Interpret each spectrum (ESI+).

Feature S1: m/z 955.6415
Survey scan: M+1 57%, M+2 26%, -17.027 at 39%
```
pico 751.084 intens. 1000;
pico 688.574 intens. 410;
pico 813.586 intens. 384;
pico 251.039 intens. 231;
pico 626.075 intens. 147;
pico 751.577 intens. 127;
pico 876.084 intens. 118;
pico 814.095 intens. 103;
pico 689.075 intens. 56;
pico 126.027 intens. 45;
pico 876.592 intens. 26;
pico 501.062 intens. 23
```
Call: Likely multiply charged ion. This ion alone may not settle the call. (p = 0.90). RT = 279 s

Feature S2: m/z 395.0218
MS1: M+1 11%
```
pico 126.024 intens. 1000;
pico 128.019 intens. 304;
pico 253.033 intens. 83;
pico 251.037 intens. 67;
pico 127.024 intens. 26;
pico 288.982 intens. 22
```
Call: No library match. Tentative formulas, best first: C10H12N4O11P+ 0.37. RT = 280 s

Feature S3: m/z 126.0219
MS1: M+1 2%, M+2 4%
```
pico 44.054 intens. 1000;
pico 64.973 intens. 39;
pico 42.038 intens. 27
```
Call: Best ion formula, uncertain: C2H8NO3S+. The call may need more than this one scan. Much of the strong signal is not assigned to this ion. RT = 280 s

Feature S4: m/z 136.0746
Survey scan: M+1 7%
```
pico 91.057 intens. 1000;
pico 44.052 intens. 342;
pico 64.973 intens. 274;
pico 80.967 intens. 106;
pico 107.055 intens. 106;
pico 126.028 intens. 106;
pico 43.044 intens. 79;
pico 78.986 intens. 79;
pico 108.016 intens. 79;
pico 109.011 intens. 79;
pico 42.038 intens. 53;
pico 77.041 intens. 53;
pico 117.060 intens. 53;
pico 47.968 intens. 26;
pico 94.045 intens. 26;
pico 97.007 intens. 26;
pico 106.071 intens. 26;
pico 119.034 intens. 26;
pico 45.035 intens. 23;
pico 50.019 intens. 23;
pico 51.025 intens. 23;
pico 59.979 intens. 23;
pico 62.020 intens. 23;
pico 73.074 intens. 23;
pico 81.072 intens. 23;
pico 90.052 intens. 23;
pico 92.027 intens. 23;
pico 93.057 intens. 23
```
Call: Best ion formula, uncertain: C8H10NO+. Possibly formed in the source. Much of the strong signal is not assigned to this ion. RT = 280 s

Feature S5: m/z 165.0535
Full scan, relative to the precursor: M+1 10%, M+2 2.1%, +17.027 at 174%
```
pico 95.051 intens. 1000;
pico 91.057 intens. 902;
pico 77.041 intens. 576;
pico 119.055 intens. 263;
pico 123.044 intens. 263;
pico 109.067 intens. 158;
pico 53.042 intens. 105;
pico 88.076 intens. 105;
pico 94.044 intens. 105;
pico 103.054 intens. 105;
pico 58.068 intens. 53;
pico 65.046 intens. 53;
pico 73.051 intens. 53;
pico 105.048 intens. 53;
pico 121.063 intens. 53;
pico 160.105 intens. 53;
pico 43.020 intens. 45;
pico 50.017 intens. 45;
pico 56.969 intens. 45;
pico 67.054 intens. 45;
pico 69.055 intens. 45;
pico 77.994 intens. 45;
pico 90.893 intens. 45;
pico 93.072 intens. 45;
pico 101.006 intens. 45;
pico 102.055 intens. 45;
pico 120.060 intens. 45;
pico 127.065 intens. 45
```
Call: Ion formula C9H9O3+; adduct and structure open. This ion alone may not settle the call. Much of the strong signal is not assigned to this ion. RT = 281 s

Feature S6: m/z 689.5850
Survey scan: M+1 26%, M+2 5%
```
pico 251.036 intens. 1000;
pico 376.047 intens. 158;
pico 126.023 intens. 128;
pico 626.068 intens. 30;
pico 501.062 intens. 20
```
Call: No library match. Tentative formulas, best first: C40H82O6P+ 0.14. RT = 281 s

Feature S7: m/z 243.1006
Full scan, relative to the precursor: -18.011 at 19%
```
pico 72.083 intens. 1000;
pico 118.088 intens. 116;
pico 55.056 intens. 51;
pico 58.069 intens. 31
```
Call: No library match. Formula: undetermined. Fragments with one fitting formula: 118.088 C5H12NO2+, 72.083 C4H10N+, 55.056 C4H7+. RT = 282 s

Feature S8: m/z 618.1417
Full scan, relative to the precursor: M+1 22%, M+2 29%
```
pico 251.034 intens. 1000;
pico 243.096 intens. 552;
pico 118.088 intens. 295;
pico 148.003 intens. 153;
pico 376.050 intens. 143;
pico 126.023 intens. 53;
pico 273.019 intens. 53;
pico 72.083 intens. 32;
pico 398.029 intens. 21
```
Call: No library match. Tentative formulas, best first: C21H33NO18P+ 0.45; C20H34N3O15P2+ 0.32. Fragments with one fitting formula: 118.088 C5H12NO2+. RT = 282 s

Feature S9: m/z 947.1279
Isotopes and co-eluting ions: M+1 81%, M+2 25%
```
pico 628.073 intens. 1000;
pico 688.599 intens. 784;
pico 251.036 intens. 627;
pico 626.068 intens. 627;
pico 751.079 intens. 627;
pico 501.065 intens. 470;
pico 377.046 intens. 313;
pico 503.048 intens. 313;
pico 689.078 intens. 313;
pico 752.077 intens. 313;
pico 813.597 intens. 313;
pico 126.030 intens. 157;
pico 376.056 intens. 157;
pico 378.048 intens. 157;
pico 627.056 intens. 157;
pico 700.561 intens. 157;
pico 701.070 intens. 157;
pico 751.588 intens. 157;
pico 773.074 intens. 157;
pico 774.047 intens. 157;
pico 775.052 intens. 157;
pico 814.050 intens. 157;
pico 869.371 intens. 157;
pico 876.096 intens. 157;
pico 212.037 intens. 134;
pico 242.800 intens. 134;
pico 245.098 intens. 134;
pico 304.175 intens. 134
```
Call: Likely multiply charged ion. This ion alone may not settle the call. (p = 0.90). RT = 282 s

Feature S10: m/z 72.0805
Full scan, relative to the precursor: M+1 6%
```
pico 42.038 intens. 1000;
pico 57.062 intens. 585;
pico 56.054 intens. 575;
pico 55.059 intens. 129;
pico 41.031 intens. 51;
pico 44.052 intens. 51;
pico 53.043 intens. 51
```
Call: Best ion formula, uncertain: C4H10N+. The call may need more than this one scan. Much of the strong signal is not assigned to this ion. RT = 282 s

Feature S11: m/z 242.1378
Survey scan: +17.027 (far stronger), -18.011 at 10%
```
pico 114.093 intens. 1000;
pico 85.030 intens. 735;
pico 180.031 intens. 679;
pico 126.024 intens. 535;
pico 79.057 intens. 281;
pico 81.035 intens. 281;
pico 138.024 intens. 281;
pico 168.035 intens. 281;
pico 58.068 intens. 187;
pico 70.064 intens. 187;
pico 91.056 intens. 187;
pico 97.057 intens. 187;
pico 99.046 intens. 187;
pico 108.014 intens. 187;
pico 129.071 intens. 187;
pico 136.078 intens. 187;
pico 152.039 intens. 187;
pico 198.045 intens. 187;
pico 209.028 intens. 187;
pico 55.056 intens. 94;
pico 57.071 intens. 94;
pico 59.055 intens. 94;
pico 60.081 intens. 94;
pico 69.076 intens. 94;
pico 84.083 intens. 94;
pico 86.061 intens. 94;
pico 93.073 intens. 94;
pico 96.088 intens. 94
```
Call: Ion formula C12H20NO4+; adduct and structure open. This ion alone may not settle the call. Much of the strong signal is not assigned to this ion. RT = 282 s

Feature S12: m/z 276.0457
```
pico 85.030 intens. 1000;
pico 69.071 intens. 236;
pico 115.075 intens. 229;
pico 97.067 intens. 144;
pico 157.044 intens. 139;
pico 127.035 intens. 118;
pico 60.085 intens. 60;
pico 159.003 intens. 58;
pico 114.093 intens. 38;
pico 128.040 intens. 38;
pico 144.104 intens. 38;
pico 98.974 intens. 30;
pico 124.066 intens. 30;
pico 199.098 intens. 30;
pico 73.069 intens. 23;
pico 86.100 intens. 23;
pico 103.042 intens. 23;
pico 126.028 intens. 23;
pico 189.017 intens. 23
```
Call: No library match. Tentative formulas, best first: C9H14N3O3S2+ 0.16. Fragments with one fitting formula: 85.030 C4H5O2+, 69.071 C5H9+. The spectrum may be mixed. RT = 282 s

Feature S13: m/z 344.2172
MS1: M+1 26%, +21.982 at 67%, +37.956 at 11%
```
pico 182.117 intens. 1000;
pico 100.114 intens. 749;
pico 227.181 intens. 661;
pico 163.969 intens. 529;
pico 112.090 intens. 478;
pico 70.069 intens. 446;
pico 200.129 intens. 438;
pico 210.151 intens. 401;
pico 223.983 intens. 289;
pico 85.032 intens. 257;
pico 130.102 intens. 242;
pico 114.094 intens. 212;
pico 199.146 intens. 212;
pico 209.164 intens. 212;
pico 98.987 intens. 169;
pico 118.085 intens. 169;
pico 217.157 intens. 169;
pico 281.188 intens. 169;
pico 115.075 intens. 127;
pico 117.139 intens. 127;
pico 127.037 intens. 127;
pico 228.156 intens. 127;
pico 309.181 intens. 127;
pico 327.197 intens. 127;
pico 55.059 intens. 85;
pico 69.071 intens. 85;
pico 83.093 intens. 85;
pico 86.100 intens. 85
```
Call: Best ion formula, uncertain: C16H30N3O5+. RT = 282 s

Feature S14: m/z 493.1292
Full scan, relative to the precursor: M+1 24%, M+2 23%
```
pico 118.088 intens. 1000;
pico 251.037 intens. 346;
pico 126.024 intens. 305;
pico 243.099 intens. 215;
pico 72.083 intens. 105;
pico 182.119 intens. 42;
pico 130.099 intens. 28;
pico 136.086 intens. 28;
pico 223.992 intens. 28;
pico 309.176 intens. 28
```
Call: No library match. Formula: undetermined. Fragments with one fitting formula: 118.088 C5H12NO2+, 72.083 C4H10N+. RT = 283 s

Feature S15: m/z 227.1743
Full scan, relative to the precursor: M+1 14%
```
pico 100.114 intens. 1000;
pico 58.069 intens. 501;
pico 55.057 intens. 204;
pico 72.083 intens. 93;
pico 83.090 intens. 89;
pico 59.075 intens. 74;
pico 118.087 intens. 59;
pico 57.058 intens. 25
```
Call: Ion formula C12H23N2O2+; adduct and structure open. This scan alone may not settle the call. (p = 0.97). RT = 283 s.
Chance of each structure for C12H22N2O2 [M+H]+: 1,8-diazacyclotetradecane-2,7-dione, O=C1CCCCC(=O)NCCCCCCN1, p=42%; something else, p=58%
Peaks: m/z 72.083 C4H10N+; m/z 100.114 C6H14N+; m/z 118.087 C5H12NO2+

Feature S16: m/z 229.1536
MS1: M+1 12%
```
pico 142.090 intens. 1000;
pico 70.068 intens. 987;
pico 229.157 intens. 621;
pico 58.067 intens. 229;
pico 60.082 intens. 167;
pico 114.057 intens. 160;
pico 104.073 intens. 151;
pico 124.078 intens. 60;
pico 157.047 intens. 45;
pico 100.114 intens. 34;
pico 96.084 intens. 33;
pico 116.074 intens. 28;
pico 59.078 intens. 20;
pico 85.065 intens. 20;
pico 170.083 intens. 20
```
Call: Best ion formula, uncertain: C11H21N2O3+. This ion alone may not settle the call. Much of the strong signal is not assigned to this ion. RT = 283 s

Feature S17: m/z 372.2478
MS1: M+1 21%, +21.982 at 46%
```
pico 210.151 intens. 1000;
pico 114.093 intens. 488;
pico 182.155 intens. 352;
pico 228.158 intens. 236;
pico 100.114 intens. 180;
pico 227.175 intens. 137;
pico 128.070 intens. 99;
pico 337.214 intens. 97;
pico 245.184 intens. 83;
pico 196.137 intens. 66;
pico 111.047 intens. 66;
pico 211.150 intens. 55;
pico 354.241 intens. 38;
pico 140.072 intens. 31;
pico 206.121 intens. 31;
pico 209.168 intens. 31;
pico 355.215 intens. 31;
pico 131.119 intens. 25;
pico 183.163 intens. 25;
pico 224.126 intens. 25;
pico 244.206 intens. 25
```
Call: Ion C18H34N3O5+, likely [M+H]+ of C18H33N3O5; structure open. (p = 0.79). RT = 283 s.
Peaks: m/z 100.114 C6H14N+; m/z 114.093 C6H12NO+; m/z 182.155 C11H20NO+; m/z 210.151 C12H20NO2+; m/z 211.150 C16H19+; m/z 337.214 C18H29N2O4+ loss of H2O + NH3

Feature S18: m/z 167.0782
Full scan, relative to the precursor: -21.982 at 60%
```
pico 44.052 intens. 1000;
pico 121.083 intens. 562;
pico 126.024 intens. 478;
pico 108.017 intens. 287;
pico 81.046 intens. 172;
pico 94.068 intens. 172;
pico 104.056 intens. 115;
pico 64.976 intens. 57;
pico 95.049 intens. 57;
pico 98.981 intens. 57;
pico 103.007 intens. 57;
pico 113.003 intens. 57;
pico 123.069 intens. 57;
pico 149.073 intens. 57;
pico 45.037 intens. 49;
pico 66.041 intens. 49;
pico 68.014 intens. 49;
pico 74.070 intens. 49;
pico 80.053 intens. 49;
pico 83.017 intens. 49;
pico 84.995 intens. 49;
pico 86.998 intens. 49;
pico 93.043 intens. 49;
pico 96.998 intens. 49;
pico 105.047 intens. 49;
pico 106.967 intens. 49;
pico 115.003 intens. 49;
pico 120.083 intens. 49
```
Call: Ion formula C6H12N2NaO2+; adduct and structure open. This ion alone may not settle the call. Much of the strong signal is not assigned to this ion. RT = 284 s

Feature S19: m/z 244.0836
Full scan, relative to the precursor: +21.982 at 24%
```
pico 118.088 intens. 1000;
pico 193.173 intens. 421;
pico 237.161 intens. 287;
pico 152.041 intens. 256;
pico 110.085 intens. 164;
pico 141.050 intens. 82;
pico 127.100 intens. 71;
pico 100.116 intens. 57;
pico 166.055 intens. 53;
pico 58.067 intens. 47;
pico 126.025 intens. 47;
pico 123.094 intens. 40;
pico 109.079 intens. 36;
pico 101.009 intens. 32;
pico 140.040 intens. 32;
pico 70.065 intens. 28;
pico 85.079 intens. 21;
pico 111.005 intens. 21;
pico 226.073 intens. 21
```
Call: Tentatively CN(CCS(=O)(=O)O)CC(O)C(O)CO or a related isomer (C7H17NO6S, [M+H]+). Much of the strong signal is not assigned to this ion. RT = 284 s

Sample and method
Source: Haliotis discus hannai
Acquired on: ABI Sciex 5600 TripleTOF
Method: positive ion mode, HILIC
Material: hepatopancreas
Treatment: 31 °C acute heat for 3 hours
Acclimation: 30 °C for 62 days
This injection: heat exposure: group H exposure to 31°C for 3hours; chromatography: HILIC; Acquity UPLC BEH Amide (100 x 2.1mm, 1.7µm)
Study: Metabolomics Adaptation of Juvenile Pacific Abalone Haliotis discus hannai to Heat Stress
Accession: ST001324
